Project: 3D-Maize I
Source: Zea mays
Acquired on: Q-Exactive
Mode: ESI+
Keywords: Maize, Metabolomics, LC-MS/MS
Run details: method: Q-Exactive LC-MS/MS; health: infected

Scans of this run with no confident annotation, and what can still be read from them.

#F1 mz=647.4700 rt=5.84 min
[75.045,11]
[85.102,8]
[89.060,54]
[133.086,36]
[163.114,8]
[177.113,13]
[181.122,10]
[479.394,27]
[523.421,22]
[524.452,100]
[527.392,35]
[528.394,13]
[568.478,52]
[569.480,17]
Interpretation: Likely formula C33H68O10 ([M+Na]+, ion C33H68NaO10+). Class: Organooxygen compounds. This ion alone may not settle the call. Confidence 0.92.
Peak assignments: 75.045: C3H7O2+ | 85.102: C6H13+ | 89.060: C4H9O2+ | 133.086: C6H13O3+ | 177.113: C8H17O4+ | 181.122: C11H17O2+ | 479.394: C26H55O7+ | 523.421: C28H59O8+ | 527.392: C28H56NaO7+

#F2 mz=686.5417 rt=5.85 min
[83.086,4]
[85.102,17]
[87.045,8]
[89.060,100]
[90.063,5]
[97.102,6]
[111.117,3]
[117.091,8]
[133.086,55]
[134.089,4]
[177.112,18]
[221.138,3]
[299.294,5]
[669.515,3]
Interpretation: Tentatively CCCCCCCCCCCCCCCOCCOCCOCCOCCOCCOCCOCCOCCOCCOCCO or a related isomer (C35H72O11, [M+NH4]+). Class: Organooxygen compounds. Confidence 0.62.
Peak assignments: 83.086: C6H11+ | 85.102: C6H13+ | 87.045: C4H7O2+ | 89.060: C4H9O2+ | 97.102: C7H13+ | 117.091: C6H13O2+ | 133.086: C6H13O3+ | 177.112: C8H17O4+ | 299.294: C19H39O2+
Chance of each structure for C35H72O11 [M+NH4]+: CCCCCCCCCCCCCCCOCCOCCOCCOCCOCCOCCOCCOCCOCCOCCO: 62% | not listed: 38%

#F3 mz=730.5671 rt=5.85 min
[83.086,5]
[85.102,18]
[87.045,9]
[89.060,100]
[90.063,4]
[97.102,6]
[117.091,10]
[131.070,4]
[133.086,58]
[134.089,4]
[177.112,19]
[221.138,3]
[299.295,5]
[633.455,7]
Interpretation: Tentatively CCCCCCCCCCCCCCCOCCOCCOCCOCCOCCOCCOCCOCCOCCOCCOCCO or a related isomer (C37H76O12, [M+NH4]+). Class: Organooxygen compounds. Confidence 0.52.
Peak assignments: 83.086: C6H11+ | 85.102: C6H13+ | 87.045: C4H7O2+ | 89.060: C4H9O2+ | 97.102: C7H13+ | 117.091: C6H13O2+ | 133.086: C6H13O3+ | 177.112: C8H17O4+ | 299.295: C19H39O2+
Chance of each structure for C37H76O12 [M+NH4]+: CCCCCCCCCCCCCCCOCCOCCOCCOCCOCCOCCOCCOCCOCCOCCOCCO: 41% | not listed: 59%

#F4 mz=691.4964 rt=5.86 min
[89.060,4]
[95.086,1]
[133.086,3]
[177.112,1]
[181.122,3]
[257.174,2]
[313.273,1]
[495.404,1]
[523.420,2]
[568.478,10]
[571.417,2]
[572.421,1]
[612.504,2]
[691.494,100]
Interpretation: Low-mass fragments fit 95.086 C7H11+, 89.060 C4H9O2+.

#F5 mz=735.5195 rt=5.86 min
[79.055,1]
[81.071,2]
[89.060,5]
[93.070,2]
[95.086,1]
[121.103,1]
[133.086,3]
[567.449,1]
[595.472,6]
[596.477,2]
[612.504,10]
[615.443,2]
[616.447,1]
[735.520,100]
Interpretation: Low-mass fragments fit 95.086 C7H11+, 93.070 C7H9+, 89.060 C4H9O2+, 81.071 C6H9+, 79.055 C6H7+.

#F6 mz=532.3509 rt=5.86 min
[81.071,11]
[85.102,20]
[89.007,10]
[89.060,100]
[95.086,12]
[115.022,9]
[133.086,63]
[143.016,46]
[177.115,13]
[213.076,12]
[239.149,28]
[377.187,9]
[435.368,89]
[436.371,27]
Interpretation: Tentatively CCCCCCCCCCCCCCOCCOCCOCCOCCOCCOS(=O)(=O)O or a related isomer (C24H50O9S, [M+NH4]+). Class: Organic sulfuric acids and derivatives. Confidence 0.55.
Peak assignments: 81.071: C6H9+ | 85.102: C6H13+ | 89.060: C4H9O2+ | 95.086: C7H11+ | 115.022: C5H7OS+ | 133.086: C6H13O3+ | 143.016: C6H7O2S+ | 177.115: C11H15NO+• | 213.076: C10H13O5+ | 239.149: C10H23O6+ | 435.368: C24H51O6+ (loss of H3NO3S)
Chance of each structure for C24H50O9S [M+NH4]+: CCCCCCCCCCCCCCOCCOCCOCCOCCOCCOS(=O)(=O)O: 55% | not listed: 45%

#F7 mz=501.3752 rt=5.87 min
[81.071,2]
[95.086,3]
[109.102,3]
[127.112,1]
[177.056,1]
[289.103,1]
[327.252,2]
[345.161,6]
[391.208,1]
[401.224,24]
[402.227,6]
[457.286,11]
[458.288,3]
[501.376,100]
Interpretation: Tentative composition C26H54NaO7+. This ion alone may not settle the call.

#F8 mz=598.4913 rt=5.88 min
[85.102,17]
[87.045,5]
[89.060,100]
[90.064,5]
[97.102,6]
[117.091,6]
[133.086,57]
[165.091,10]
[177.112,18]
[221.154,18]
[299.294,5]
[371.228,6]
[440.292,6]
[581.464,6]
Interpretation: Likely formula C31H64O9 ([M+NH4]+, ion C31H68NO9+). Confidence 0.81.
Peak assignments: 85.102: C6H13+ | 87.045: C4H7O2+ | 97.102: C7H13+ | 117.091: C6H13O2+ | 165.091: C10H13O2+ | 221.154: C14H21O2+ | 299.294: C19H39O2+ | 371.228: C16H35O9+ | 581.464: C31H65O9+ (loss of NH3)
Chance of each structure for C31H64O9 [M+NH4]+: CCCCCCCCCCCCCCCOCCOCCOCCOCCOCCOCCOCCOCCO: 43% | CC(C)CCCC(C)CCCC(C)CCOCCOCCOCCOCCOCCOCCOCCOCCO: 5% | not listed: 52%
